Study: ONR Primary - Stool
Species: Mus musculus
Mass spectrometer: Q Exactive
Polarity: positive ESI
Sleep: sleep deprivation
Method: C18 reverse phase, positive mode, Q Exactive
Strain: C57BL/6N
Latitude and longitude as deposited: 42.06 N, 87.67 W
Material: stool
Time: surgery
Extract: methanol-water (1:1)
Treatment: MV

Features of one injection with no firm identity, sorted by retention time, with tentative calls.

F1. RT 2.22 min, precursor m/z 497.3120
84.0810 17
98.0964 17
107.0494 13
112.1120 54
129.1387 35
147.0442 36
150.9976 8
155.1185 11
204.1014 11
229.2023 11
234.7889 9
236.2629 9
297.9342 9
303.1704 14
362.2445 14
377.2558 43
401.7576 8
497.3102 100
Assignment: C28H41N4O4+; most likely C28H40N4O4 as [M+H]+. No structure assigned.
Chance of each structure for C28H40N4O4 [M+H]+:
O=C1CC(c2ccc(O)cc2)NCCCNCCCCN(C(=O)CCc2ccc(O)cc2)CCCN1 (in silico) (0.20)
something else (0.80)
Peak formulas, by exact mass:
497.3102 C28H41N4O4+ (precursor)
362.2445 C20H32N3O3+
303.1704 C17H23N2O3+
229.2023 C11H25N4O+
204.1014 C12H14NO2+
155.1185 C8H15N2O+
147.0442 C9H7O2+
129.1387 C7H17N2+
112.1120 C7H14N+
107.0494 C7H7O+
98.0964 C6H12N+
84.0810 C5H10N+

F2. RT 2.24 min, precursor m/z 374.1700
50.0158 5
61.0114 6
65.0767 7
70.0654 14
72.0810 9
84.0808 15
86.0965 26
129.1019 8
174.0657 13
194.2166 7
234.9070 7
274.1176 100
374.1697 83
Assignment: Low-mass fragments fit 129.1019 C6H13N2O+, 86.0965 C5H12N+, 84.0808 C5H10N+, 72.0810 C4H10N+, 70.0654 C4H8N+. Commonly read as 86.0965 (leucine or isoleucine immonium), 84.0808 (lysine or pipecolate immonium), though other structures fit. Formula candidates: C19H24N3O5+ 0.35. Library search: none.

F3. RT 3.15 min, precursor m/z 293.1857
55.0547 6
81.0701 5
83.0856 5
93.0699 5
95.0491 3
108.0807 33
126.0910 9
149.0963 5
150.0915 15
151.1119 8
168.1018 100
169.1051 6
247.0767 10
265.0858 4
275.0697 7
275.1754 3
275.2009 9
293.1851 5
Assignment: The ion is C16H25N2O3+. A better scan would help confirm this.
Peak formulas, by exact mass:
293.1851 C16H25N2O3+ (precursor)
168.1018 C9H14NO2+
151.1119 C10H15O+
150.0915 C9H12NO+
149.0963 C10H13O+
126.0910 C7H12NO+
108.0807 C7H10N+
93.0699 C7H9+
83.0856 C6H11+
81.0701 C6H9+
55.0547 C4H7+

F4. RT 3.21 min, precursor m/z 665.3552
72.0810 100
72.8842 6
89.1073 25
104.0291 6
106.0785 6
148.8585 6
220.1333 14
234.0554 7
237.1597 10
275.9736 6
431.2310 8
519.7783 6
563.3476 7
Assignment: Low-mass fragments fit 89.1073 C4H13N2+, 72.0810 C4H10N+. Formula: undetermined. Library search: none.

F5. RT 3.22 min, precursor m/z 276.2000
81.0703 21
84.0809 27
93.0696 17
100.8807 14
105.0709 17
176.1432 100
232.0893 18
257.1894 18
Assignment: Low-mass fragments fit 84.0809 C5H10N+. Commonly read as 84.0809 (lysine or pipecolate immonium), though other structures fit. Formula: undetermined. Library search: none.

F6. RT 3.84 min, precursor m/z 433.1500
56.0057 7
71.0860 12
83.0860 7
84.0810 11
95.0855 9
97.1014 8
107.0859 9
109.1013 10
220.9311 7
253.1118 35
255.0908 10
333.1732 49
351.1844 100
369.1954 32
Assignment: Low-mass fragments fit 109.1013 C8H13+, 107.0859 C8H11+, 97.1014 C7H13+, 95.0855 C7H11+, 84.0810 C5H10N+, 83.0860 C6H11+, 71.0860 C5H11+. Formula: undetermined. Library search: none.

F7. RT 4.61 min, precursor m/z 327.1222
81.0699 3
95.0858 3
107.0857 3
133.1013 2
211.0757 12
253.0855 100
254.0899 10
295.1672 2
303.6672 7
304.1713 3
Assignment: C19H19O5+; most likely C19H18O5 as [M+H]+. No structure assigned.
Peak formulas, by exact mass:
253.0855 C16H13O3+ (loss of C3H6O2)
211.0757 C14H11O2+

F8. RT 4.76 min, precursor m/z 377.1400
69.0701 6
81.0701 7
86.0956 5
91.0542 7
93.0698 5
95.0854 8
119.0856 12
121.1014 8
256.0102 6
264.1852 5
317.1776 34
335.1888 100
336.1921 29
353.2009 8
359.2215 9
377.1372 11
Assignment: Low-mass fragments fit 121.1014 C9H13+, 119.0856 C9H11+, 95.0854 C7H11+, 91.0542 C7H7+, 81.0701 C6H9+, 69.0701 C5H9+. Formula: undetermined. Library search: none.

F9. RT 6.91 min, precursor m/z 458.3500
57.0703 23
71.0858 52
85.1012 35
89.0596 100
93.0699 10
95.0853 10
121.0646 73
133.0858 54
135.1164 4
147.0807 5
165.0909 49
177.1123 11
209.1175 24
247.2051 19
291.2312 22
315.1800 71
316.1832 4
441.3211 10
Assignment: Low-mass fragments fit 133.0858 C6H13O3+, 121.0646 C8H9O+, 95.0853 C7H11+, 93.0699 C7H9+, 89.0596 C4H9O2+, 85.1012 C6H13+, 71.0858 C5H11+, 57.0703 C4H9+. Commonly read as 133.0858 (polyethylene glycol unit), 89.0596 (polyethylene glycol unit), though other structures fit. Formula: undetermined. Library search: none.

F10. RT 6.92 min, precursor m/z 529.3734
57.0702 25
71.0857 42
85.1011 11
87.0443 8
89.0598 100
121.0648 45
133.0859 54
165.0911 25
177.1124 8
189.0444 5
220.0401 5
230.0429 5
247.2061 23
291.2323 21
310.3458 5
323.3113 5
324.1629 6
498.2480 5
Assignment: Tentatively CCCCCCCCCc1ccc(OCCOCCOCCOCCOCCOCCOCCO)cc1 or a related isomer (C29H52O8, [M+H]+). Likely class: Phenol ethers.
Chance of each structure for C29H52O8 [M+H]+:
CCCCCCCCCc1ccc(OCCOCCOCCOCCOCCOCCOCCO)cc1 (0.43)
CCCCCCC(C)(C)c1ccc(OCCOCCOCCOCCOCCOCCOCCO)cc1 (0.05)
CCCCCCCCCc1ccccc1OCCOCCOCCOCCOCCOCCOCCO (0.03)
something else (0.49)
Peak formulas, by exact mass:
291.2323 C19H31O2+
247.2061 C17H27O+
165.0911 C10H13O2+
121.0648 C8H9O+
87.0443 C4H7O2+
85.1011 C6H13+
71.0857 C5H11+
57.0702 C4H9+

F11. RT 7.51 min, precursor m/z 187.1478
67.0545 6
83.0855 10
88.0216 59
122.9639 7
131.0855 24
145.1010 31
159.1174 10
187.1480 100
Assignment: The ion is C14H19+.
Peak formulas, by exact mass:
187.1480 C14H19+ (precursor)
159.1174 C12H15+ (loss of C2H4)
145.1010 C11H13+ (loss of C3H6)
131.0855 C10H11+ (loss of C4H8)
83.0855 C6H11+
67.0545 C5H7+

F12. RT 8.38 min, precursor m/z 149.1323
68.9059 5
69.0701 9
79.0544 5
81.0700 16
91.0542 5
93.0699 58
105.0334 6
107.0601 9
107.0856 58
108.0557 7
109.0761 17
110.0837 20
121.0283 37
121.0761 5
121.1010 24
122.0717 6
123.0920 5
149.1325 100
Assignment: The ion is C11H17+. A better scan would help confirm this.
Peak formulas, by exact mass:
149.1325 C11H17+ (precursor)
121.1010 C9H13+ (loss of C2H4)
107.0856 C8H11+ (loss of C3H6)
93.0699 C7H9+ (loss of C4H8)
91.0542 C7H7+ (loss of C4H10)
81.0700 C6H9+ (loss of C5H8)
79.0544 C6H7+ (loss of C5H10)
69.0701 C5H9+ (loss of C6H8)
